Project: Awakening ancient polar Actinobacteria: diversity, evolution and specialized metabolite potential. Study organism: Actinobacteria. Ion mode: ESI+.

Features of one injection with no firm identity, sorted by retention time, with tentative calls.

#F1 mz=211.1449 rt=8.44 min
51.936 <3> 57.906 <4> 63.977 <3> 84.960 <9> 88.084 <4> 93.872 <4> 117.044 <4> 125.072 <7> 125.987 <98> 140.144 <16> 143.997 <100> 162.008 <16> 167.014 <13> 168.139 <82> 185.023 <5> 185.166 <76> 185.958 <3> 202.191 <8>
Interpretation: Neutral losses: HNCO to 168.139. Fragments with one fitting formula: 168.139 C10H18NO+, 140.144 C9H18N+, 125.072 C6H9N2O+.

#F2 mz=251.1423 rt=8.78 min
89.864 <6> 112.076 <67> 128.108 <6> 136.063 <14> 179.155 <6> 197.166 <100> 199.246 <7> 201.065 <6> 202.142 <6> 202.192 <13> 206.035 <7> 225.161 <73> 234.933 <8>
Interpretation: Fragments with one fitting formula: 128.108 C7H14NO+.

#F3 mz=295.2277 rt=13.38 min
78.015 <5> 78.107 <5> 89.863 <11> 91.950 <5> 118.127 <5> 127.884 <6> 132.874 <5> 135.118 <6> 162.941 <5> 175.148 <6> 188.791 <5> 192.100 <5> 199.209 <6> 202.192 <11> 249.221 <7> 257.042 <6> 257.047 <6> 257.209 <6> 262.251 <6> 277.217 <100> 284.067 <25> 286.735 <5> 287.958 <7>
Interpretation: Ion C18H31O3+, likely [M+H]+ of C18H30O3; structure open.
Annotated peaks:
  175.148: C13H19+
  249.221: C17H29O+ loss of CH2O2
  277.217: C18H29O2+ loss of H2O
Ranked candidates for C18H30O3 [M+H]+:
  OPC-8, CCC=CCC1C(=O)CCC1CCCCCCCC(=O)O, p=17%
  something else, p=83%

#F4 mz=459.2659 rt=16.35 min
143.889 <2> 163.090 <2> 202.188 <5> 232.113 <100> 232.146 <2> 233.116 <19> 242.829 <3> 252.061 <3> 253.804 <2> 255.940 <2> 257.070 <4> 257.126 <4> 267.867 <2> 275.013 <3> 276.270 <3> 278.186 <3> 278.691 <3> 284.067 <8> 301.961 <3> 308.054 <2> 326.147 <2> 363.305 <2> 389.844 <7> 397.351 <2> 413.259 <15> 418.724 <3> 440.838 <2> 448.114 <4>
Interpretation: Neutral losses: CH2O2 to 413.259. Ranked ion formulas (unconfirmed): C21H39N4O5S+ (54% of fragment height).

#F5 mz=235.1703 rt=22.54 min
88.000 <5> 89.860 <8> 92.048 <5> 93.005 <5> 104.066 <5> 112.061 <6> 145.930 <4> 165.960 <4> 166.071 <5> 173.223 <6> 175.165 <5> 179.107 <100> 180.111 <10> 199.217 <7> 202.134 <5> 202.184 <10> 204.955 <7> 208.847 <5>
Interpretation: Best ion formula, uncertain: C15H23O2+.
Annotated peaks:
  179.107: C11H15O2+ loss of C4H8

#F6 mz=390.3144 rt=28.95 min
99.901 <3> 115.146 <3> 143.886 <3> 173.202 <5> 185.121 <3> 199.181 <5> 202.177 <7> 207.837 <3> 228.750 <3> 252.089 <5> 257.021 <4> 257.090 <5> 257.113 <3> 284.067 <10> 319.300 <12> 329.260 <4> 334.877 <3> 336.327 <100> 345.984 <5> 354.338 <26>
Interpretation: Neutral losses: HCl to 354.338. Fragments with one fitting formula: 173.202 C10H25N2+.

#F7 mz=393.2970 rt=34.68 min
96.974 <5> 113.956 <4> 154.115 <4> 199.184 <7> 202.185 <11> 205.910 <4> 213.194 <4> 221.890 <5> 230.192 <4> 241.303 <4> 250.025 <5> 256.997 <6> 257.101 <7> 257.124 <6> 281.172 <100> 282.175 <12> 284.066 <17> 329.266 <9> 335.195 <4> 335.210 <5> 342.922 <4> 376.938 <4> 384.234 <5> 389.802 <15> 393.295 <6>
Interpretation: [M+Na]+ of C22H42O4; best candidate, uncertain: Di(2-ethylhexyl) adipate, CCCCC(CC)COC(=O)CCCCC(=O)OCC(CC)CCCC. Class: Fatty Acyls. This ion alone may not settle the call.
Annotated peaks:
  281.172: C14H26NaO4+
  393.295: C22H42NaO4+ precursor

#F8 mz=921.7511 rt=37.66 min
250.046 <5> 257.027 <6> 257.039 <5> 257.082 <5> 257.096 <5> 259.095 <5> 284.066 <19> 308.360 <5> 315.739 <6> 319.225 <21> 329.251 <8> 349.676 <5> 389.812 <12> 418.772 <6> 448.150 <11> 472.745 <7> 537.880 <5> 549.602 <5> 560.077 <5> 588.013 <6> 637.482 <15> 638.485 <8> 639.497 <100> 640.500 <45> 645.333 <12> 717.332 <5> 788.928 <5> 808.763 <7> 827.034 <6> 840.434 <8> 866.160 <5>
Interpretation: Best ion formula, uncertain: C57H102NaO7+. This ion alone may not settle the call.
Annotated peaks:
  257.082: C15H13O4+
  257.096: C19H13O+
  259.095: C13H16NaO4+
  319.225: C18H32NaO3+
  637.482: C39H66NaO5+

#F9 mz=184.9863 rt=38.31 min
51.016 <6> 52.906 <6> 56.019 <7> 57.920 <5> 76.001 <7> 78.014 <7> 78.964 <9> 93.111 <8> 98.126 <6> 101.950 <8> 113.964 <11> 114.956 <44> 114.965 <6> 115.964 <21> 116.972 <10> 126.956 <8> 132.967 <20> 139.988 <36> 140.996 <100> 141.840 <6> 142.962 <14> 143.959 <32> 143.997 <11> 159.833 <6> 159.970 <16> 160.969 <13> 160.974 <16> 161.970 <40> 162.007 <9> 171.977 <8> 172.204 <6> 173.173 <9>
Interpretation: Reads as inorganic or metal-containing ion.
